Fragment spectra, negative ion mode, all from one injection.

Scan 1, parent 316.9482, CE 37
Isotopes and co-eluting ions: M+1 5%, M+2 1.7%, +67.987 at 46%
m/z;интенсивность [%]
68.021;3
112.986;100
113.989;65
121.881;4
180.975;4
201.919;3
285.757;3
Likely salt cluster ion: C5H5O10Na4-. Confidence 0.91. Retention time: 2.1 min.

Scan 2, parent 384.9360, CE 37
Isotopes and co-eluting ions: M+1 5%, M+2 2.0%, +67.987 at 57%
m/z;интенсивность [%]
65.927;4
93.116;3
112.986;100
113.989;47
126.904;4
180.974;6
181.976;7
Likely salt cluster ion: C6O6F9Na2-. Confidence 0.83. Retention time: 2.1 min.

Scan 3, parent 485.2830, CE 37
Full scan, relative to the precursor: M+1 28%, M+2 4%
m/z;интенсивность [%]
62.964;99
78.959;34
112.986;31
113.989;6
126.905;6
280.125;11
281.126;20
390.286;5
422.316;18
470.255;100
Best ion formula, uncertain: C29H42O4P-. Retention time: 2.2 min.

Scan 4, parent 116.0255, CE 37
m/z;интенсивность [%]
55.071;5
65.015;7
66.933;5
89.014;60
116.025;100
Likely formula C6H3N3 ([M-H]-, ion C6H2N3-). Confidence 0.90. Retention time: 2.4 min.

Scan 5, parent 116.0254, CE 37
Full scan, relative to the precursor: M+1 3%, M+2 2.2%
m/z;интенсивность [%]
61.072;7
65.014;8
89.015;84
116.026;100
Likely formula C6H3N3 ([M-H]-, ion C6H2N3-). Confidence 0.88. Retention time: 2.8 min.

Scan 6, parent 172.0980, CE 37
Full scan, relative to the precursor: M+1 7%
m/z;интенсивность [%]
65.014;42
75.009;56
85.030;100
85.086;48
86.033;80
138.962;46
The ion is C8H14NO3-. Retention time: 3.2 min.

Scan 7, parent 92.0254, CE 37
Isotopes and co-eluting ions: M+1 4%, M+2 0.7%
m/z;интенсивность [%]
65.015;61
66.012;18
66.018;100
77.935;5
Likely formula C4H3N3 ([M-H]-, ion C4H2N3-). Much of the strong signal is not assigned to this ion. Retention time: 4.0 min.

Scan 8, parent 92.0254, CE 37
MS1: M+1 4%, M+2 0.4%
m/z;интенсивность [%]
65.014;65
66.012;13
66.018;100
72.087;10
The ion is C4H2N3-. Possibly formed in the source. Much of the strong signal is not assigned to this ion. Retention time: 4.4 min.

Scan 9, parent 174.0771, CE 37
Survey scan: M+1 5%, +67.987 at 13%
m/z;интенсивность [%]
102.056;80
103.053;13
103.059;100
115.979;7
Likely formula C7H13NO4 ([M-H]-, ion C7H12NO4-). Much of the strong signal is not assigned to this ion. Retention time: 4.6 min.

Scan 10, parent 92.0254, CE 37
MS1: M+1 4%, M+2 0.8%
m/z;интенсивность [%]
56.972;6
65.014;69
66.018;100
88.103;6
Likely formula C4H3N3 ([M-H]-, ion C4H2N3-). Much of the strong signal is not assigned to this ion. Retention time: 5.3 min.

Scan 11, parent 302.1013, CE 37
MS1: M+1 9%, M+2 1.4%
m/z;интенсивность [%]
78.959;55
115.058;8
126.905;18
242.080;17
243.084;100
Best ion formula, uncertain: C9H21NO8P-. Much of the strong signal is not assigned to this ion. Retention time: 5.4 min.

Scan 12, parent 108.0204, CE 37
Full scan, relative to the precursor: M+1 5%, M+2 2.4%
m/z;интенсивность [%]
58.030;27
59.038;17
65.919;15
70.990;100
The ion is C4H2N3O-. This scan alone may not settle the call. Much of the strong signal is not assigned to this ion. Retention time: 6.1 min.

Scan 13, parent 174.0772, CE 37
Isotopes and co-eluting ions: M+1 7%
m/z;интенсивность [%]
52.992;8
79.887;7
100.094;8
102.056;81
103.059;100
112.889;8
Likely formula C7H13NO4 ([M-H]-, ion C7H12NO4-). Much of the strong signal is not assigned to this ion. Retention time: 6.4 min.

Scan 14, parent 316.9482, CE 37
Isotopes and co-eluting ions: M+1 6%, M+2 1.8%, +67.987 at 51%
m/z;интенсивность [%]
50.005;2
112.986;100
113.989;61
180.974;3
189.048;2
Reads as inorganic or metal-containing ion. Confidence 0.80. Retention time: 7.2 min.

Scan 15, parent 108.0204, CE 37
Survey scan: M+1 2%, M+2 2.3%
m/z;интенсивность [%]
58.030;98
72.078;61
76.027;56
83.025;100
The ion is C4H2N3O-. This scan alone may not settle the call. Much of the strong signal is not assigned to this ion. Retention time: 7.3 min.

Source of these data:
Organism: Mus musculus
Mass spectrometer: Thermo Q Exactive Plus Orbitrap
Genotype: GLS2 knockout
Time: 60 min after glutamine
Material: primary hepatocytes
Treatment: 5 mM glutamine resupply after glutamine-free medium
Run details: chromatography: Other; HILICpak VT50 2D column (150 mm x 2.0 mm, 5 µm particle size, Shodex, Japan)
Project: GLS2KO vs WT mouse hepatocytes
Repository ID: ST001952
